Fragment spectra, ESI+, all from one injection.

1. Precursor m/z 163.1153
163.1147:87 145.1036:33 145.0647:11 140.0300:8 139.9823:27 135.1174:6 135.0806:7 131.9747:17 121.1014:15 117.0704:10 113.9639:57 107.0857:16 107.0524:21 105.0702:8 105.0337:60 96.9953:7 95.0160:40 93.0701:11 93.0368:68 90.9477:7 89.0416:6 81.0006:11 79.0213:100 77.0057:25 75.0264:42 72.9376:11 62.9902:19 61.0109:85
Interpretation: Mass differences fit H2O to 145.1036, C4H8 to 107.0524. Main product ions: 79.0213 C2H7OS+, 61.0109 C2H5S+. C8H19OS+; most likely C8H18OS as [M+H]+. No structure assigned. Estimated probability 0.88. It comes off at 238 s.

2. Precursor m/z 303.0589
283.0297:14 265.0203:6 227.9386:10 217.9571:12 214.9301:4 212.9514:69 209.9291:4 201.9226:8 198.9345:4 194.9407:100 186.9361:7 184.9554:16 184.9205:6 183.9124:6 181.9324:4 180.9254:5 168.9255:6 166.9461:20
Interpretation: Likely inorganic or metal-containing ion. Estimated probability 0.80. It comes off at 240 s.

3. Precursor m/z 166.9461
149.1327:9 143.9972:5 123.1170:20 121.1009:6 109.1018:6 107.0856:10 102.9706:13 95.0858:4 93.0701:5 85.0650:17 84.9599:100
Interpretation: No confident formula. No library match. It comes off at 241 s.

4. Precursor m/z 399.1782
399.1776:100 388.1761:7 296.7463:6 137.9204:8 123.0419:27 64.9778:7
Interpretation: The ion is C21H28NaO6+. This ion alone may not settle the call. It comes off at 242 s.

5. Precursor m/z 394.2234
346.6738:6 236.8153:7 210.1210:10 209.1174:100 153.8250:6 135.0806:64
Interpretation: Assigned ions: 209.1174 C12H17O3+, 135.0806 C9H11O+. Likely Bisphenol A bis(2,3-dihydroxypropyl) ether, CC(C)(c1ccc(OCC(O)CO)cc1)c1ccc(OCC(O)CO)cc1 (C21H28O6, [M+NH4]+). Estimated probability 0.90. It comes off at 242 s.
Ranked candidates for C21H28O6 [M+NH4]+: 0.90 Bisphenol A bis(2,3-dihydroxypropyl) ether, CC(C)(c1ccc(OCC(O)CO)cc1)c1ccc(OCC(O)CO)cc1 | 0.10 not listed

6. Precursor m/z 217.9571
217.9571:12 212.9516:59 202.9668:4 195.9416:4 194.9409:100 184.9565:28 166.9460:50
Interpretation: Likely inorganic or metal-containing ion. Estimated probability 0.80. It comes off at 242 s.

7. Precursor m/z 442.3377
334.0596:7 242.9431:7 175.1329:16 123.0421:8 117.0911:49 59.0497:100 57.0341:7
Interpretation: Peaks explained: 175.1329 C9H19O3+, 117.0911 C6H13O2+, 59.0497 C3H7O+. Likely PPG (7), CC(O)COC(C)COC(C)COC(C)COC(C)COC(C)COC(C)CO (C21H44O8, [M+NH4]+). Likely class: Organooxygen compounds. Estimated probability 0.83. It comes off at 251 s.
Ranked candidates for C21H44O8 [M+NH4]+: 0.83 PPG (7), CC(O)COC(C)COC(C)COC(C)COC(C)COC(C)COC(C)CO | 0.03 CC(O)COCC(C)OCC(C)OCC(C)OCC(C)OCC(C)OCC(C)O | 0.14 not listed

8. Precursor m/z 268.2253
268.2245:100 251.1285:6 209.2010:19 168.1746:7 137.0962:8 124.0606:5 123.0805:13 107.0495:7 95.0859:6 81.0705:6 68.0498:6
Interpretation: Ion formula probably C14H31NNaO2+. This ion alone may not settle the call. It comes off at 251 s.

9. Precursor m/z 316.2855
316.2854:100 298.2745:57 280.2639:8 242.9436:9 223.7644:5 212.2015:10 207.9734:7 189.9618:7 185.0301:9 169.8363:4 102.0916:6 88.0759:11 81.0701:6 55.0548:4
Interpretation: Mass differences fit H2O to 298.2745, 2 H2O to 280.2639. Main product ions: 298.2745 C18H36NO2+, 212.2015 C13H26NO+, 88.0759 C4H10NO+. C18H38NO3+; most likely C18H37NO3 as [M+H]+. No structure assigned. Estimated probability 0.81. It comes off at 252 s.
Ranked candidates for C18H37NO3 [M+H]+: 0.11 Prosopine, CC(O)CCCCCCCCCCC1CCC(O)C(CO)N1 | 0.89 not listed

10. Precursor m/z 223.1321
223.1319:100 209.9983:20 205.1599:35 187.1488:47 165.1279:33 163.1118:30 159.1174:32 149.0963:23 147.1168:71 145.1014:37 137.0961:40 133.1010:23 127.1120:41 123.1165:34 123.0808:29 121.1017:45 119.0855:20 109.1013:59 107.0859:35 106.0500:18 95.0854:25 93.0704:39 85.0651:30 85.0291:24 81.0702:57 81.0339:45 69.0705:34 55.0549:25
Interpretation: Mass differences fit C2H4O2 to 163.1118. Fragments with one fitting formula: 147.1168 C11H15+, 109.1013 C8H13+, 81.0702 C6H9+. No confident formula. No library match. It comes off at 253 s.

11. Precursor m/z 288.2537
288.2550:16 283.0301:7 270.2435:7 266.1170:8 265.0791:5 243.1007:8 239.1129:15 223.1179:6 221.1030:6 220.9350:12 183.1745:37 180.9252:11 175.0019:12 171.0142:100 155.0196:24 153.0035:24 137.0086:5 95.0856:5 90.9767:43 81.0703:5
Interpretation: Ion formula probably C16H34NO3+. The call may need more than this one scan. Much of the strong signal is not assigned to this ion. It comes off at 253 s.

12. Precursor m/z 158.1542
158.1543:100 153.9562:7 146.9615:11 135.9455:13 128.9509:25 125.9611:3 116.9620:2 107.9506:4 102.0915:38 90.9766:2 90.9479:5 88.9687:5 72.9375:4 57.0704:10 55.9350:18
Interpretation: Mass differences fit C4H8 to 102.0915. Fragment formulas: 102.0915 C5H12NO+, 57.0704 C4H9+. C9H20NO+; most likely C9H19NO as [M+H]+. No structure assigned. It comes off at 253 s.

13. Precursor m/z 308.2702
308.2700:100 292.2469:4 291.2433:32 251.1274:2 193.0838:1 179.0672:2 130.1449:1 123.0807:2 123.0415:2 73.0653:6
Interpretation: Mass differences fit NH3 to 291.2433. C18H34N3O+; most likely C18H33N3O as [M+H]+. No structure assigned. Estimated probability 0.85. It comes off at 255 s.

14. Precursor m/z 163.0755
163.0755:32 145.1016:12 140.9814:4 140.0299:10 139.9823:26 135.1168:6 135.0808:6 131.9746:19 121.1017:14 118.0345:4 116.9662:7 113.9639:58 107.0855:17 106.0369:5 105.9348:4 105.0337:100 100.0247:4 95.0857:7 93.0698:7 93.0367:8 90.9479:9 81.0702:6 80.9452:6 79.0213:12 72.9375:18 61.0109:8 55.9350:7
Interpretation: Assigned ions: 135.0808 C9H11O+, 107.0855 C8H11+, 105.0337 C7H5O+, 93.0698 C7H9+. C10H11O2+; most likely C10H10O2 as [M+H]+. No structure assigned. It comes off at 258 s.

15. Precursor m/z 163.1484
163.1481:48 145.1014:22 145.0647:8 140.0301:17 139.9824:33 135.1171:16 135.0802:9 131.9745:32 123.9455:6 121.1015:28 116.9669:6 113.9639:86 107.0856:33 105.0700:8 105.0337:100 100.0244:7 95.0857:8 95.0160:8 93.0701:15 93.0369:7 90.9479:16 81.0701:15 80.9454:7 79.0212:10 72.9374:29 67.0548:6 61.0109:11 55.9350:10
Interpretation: Mass differences fit C2H4 to 135.1171, C3H6 to 121.1015, C4H8 to 107.0856. The ion is C12H19+. This scan alone may not settle the call. Much of the strong signal is not assigned to this ion. It comes off at 259 s.

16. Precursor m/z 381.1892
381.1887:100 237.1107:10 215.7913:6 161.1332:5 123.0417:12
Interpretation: Peaks explained: 237.1107 C11H18NaO4+, 161.1332 C12H17+, 123.0417 C5H8NaO2+. Ion formula probably C18H30NaO7+. Estimated probability 0.52. It comes off at 263 s.

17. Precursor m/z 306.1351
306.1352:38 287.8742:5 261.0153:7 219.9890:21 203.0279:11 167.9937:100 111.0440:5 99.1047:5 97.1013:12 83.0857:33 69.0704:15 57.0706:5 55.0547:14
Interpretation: Assigned ions: 167.9937 C7H6NS2+, 97.1013 C7H13+, 83.0857 C6H11+, 69.0704 C5H9+, 57.0706 C4H9+, 55.0547 C4H7+. Ion formula probably C17H24NS2+. Estimated probability 0.51. It comes off at 265 s.

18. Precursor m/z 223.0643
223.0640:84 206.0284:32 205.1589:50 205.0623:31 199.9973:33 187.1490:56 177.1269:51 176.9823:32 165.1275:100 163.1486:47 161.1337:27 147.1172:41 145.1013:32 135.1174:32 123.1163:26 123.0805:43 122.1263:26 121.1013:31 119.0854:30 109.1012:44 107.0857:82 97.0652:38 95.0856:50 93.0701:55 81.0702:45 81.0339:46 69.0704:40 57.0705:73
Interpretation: Fragments with one fitting formula: 107.0857 C8H11+, 95.0856 C7H11+, 93.0701 C7H9+. No confident formula. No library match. It comes off at 267 s.

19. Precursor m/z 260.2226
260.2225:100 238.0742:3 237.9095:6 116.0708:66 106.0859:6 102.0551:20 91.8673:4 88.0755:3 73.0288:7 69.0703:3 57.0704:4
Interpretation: Peaks explained: 116.0708 C5H10NO2+, 106.0859 C4H12NO2+, 102.0551 C4H8NO2+, 88.0755 C4H10NO+, 73.0288 C3H5O2+, 57.0704 C4H9+. C14H30NO3+; most likely C14H29NO3 as [M+H]+. No structure assigned. Estimated probability 0.87. It comes off at 268 s.

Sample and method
Mass spectrometer: Q Exactive
This injection: method: C18 RP, positive, Q Exactive; run type: blank
Study: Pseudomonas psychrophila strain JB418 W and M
